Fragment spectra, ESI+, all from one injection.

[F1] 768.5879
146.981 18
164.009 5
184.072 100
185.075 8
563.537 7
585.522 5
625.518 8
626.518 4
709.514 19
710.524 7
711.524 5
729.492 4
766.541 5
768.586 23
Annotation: Probably PC O-36:4, C44H82NO7P, as [M+H]+. This scan alone may not settle the call. (p = 0.84). RT = 510 s.
Fragment ions: 768.586 C44H83NO7P+ (precursor); 709.514 C41H74O7P+ loss of C3H9N; 585.522 C39H69O3+; 563.537 C37H71O3+

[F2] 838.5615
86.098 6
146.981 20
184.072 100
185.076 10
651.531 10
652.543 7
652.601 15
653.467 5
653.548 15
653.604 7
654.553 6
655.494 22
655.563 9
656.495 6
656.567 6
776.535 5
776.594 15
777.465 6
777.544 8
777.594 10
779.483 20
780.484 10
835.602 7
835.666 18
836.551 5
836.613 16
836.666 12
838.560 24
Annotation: Ion formula probably C46H81NO10P+. Likely class: Glycerophospholipids. (p = 0.78). RT = 513 s.
Fragment ions: 838.560 C46H81NO10P+ (precursor); 779.483 C43H72O10P+ loss of C3H9N; 777.544 C45H78O8P+ loss of CH3NO2; 655.563 C43H75O4+; 652.601 C44H78NO2+; 652.543 C39H75NO4P+

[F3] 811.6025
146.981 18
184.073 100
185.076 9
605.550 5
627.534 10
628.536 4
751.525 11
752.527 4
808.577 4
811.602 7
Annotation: Probably PC 38:4, C46H84NO8P, as [M+H]+. The selected precursor is its M+1 isotope peak. (p = 0.82). RT = 514 s

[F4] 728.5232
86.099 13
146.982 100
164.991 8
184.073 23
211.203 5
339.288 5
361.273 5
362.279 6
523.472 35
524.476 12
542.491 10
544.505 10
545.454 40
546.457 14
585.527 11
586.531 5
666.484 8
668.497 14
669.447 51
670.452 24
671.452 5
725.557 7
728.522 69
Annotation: Ion C38H76NNaO8P+, likely [M+Na]+ of C38H76NO8P; structure open. Likely class: Glycerophospholipids. (p = 0.71). RT = 536 s.
Fragment ions: 728.522 C38H76NNaO8P+ (precursor); 669.447 C35H67NaO8P+ loss of C3H9N; 668.497 C36H72NNaO6P+ loss of C2H4O2; 544.505 C34H67NNaO2+; 164.991 C2H7NaO5P+; 146.982 C2H5NaO4P+

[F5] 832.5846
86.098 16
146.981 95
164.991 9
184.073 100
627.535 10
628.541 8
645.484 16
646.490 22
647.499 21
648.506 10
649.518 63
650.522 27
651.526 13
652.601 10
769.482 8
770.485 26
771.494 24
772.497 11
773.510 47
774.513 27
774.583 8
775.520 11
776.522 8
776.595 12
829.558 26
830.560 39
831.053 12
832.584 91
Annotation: Ion formula probably C46H84NNaO8P+. Likely class: Glycerophospholipids. (p = 0.77). RT = 541 s.
Fragment ions: 832.584 C46H84NNaO8P+ (precursor); 776.522 C42H76NNaO8P+ loss of C4H8; 774.513 C43H76NaO8P+•; 773.510 C43H75NaO8P+ loss of C3H9N; 648.506 C37H72NNaO4P+; 146.981 C2H5NaO4P+

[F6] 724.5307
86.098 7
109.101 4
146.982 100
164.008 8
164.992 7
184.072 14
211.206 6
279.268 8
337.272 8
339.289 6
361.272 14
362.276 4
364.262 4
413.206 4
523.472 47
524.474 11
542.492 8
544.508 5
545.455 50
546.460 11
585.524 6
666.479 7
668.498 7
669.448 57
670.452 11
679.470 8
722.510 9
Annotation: Ion formula probably C41H75NO7P+. Much of the strong signal is not assigned to this ion. RT = 543 s

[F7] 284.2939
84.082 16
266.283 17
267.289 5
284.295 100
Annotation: Ion C18H38NO+, likely [M+H]+ of C18H37NO; structure open. RT = 552 s

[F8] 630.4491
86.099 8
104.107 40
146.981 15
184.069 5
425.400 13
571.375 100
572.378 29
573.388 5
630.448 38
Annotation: Probably LPC 24:0, C32H66NO7P, as [M+Na]+. (p = 0.79). RT = 556 s.
Fragment ions: 630.448 C32H66NNaO7P+ (precursor); 573.388 C29H59NaO7P+ loss of C3H7N; 571.375 C29H57NaO7P+ loss of C3H9N; 425.400 C27H53O3+; 104.107 C5H14NO+

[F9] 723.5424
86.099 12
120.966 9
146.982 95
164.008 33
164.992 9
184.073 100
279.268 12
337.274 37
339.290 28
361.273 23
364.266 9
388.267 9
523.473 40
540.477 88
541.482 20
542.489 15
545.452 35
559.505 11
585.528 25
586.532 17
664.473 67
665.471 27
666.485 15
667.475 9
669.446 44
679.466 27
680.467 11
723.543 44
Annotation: Ion formula probably C41H76N2O6P+. (p = 0.56). RT = 556 s.
Fragment ions: 723.543 C41H76N2O6P+ (precursor); 666.485 C38H69NO6P+ loss of C3H7N; 664.473 C38H67NO6P+ loss of C3H9N; 586.532 C35H73NO3P+; 540.477 C36H62NO2+; 364.266 C25H34NO+; 361.273 C23H37O3+; 339.290 C21H39O3+; 337.274 C21H37O3+; 279.268 C19H35O+

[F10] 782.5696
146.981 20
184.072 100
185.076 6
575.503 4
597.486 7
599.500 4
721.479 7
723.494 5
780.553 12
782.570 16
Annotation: Ion formula probably C44H81NO8P+. Likely class: Glycerophospholipids. (p = 0.70). RT = 557 s.
Fragment ions: 782.570 C44H81NO8P+ (precursor); 723.494 C41H72O8P+ loss of C3H9N; 599.500 C39H67O4+; 575.503 C37H67O4+

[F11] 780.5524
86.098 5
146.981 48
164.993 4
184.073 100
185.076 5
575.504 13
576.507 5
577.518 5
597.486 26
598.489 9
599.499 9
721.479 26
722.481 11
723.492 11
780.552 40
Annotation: Ion formula probably C42H80NNaO8P+. Likely class: Glycerophospholipids. (p = 0.62). RT = 560 s.
Fragment ions: 780.552 C42H80NNaO8P+ (precursor); 723.492 C39H73NaO8P+ loss of C3H7N; 721.479 C39H71NaO8P+ loss of C3H9N; 599.499 C37H68NaO4+; 164.993 C2H7NaO5P+; 146.981 C2H5NaO4P+

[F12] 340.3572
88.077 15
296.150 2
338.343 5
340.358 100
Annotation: Composition C22H46NO+; not identified further. This scan alone may not settle the call. RT = 565 s

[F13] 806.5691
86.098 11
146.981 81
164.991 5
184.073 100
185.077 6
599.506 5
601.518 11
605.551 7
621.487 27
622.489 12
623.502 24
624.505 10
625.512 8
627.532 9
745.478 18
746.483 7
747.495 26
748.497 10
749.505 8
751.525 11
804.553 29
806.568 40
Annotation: Ion C46H81NO8P+, likely [M+H]+ of C46H80NO8P; structure open. Likely class: Glycerophospholipids. (p = 0.89). RT = 571 s.
Fragment ions: 806.568 C46H81NO8P+ (precursor); 751.525 C43H76O8P+ loss of C3H5N; 747.495 C43H72O8P+ loss of C3H9N; 627.532 C41H71O4+; 605.551 C39H73O4+; 601.518 C39H69O4+; 599.506 C39H67O4+

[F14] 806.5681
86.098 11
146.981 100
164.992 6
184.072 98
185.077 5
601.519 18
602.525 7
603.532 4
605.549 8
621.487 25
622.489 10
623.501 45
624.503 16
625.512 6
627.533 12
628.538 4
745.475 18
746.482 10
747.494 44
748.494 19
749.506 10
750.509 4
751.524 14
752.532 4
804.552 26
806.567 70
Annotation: Composition C46H81NO8P+; not identified further. Likely class: Glycerophospholipids. (p = 0.95). RT = 573 s.
Fragment ions: 806.567 C46H81NO8P+ (precursor); 751.524 C43H76O8P+ loss of C3H5N; 748.494 C42H71NO8P+ loss of C4H10; 747.494 C43H72O8P+ loss of C3H9N; 627.533 C41H71O4+; 605.549 C39H73O4+; 603.532 C39H71O4+; 601.519 C39H69O4+

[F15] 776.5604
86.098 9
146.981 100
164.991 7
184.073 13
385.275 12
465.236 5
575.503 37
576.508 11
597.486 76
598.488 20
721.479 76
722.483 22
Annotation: Ion formula probably C45H79NO7P+. Much of the strong signal is not assigned to this ion. RT = 575 s

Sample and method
Sample origin: Mus musculus
Acquired on: impact
Preparation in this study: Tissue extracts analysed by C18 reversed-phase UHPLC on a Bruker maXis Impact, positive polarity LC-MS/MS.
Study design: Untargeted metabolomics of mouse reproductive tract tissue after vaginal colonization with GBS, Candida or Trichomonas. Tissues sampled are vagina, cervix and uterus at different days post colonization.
Sample: method: C18 RP-UHPLC positive maXis Impact; treatment: Candida colonization; material: vagina
